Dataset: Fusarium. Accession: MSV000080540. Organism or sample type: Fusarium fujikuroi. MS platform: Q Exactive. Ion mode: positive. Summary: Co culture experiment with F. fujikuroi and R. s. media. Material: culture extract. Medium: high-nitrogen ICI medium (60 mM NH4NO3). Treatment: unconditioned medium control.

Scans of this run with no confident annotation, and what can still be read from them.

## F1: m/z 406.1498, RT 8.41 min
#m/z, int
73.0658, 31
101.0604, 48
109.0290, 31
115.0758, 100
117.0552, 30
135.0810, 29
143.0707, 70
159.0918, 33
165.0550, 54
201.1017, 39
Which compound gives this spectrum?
Small ions: 159.0918 C10H11N2+, 117.0552 C5H9O3+, 109.0290 C6H5O2+, 101.0604 C5H9O2+, 73.0658 C4H9O+. Commonly read as 159.0918 (tryptophan immonium), though other structures fit.

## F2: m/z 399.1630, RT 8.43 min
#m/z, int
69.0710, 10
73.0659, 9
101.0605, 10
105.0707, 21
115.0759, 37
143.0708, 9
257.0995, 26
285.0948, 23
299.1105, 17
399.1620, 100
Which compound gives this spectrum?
Small ions: 115.0759 C6H11O2+, 105.0707 C8H9+, 101.0605 C5H9O2+, 73.0659 C4H9O+, 69.0710 C5H9+. Candidate ion formulas, none certain: C17H28NaO9+ 0.23.

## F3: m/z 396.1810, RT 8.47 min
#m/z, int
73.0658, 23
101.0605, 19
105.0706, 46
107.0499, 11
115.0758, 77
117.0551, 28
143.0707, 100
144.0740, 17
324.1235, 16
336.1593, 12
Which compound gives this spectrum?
Ion formula probably C23H26NO5+. This scan alone may not settle the call.

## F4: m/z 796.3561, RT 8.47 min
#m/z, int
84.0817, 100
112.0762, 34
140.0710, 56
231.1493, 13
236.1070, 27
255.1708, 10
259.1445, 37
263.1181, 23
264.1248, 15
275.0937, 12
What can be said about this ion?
Small ions: 112.0762 C6H10NO+, 84.0817 C5H10N+. Commonly read as 84.0817 (lysine or pipecolate immonium), though other structures fit.

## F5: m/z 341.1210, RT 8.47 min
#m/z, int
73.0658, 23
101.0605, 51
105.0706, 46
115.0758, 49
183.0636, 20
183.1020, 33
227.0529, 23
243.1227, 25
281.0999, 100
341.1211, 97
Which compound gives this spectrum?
Mass differences fit C2H4O2 to 281.0999. Main product ions: 281.0999 C12H18NaO6+, 101.0605 C5H9O2+. C14H22NaO8+; most likely C14H22O8 as [M+Na]+. No structure assigned.

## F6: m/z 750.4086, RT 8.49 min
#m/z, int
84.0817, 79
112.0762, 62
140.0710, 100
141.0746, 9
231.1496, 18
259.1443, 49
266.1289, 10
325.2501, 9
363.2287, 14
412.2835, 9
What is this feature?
Small ions: 112.0762 C6H10NO+, 84.0817 C5H10N+. Commonly read as 84.0817 (lysine or pipecolate immonium), though other structures fit.

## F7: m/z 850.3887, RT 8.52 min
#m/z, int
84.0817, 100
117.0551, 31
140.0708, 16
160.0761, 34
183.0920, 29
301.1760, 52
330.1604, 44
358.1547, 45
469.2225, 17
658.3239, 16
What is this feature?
Small ions: 117.0551 C5H9O3+, 84.0817 C5H10N+. Commonly read as 84.0817 (lysine or pipecolate immonium), though other structures fit.

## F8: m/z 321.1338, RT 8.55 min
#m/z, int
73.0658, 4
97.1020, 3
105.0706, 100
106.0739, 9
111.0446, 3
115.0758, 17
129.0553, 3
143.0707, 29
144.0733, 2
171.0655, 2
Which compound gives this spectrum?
Main product ions: 115.0758 C6H11O2+, 105.0706 C8H9+. C17H21O6+; most likely C17H20O6 as [M+H]+. No structure assigned.
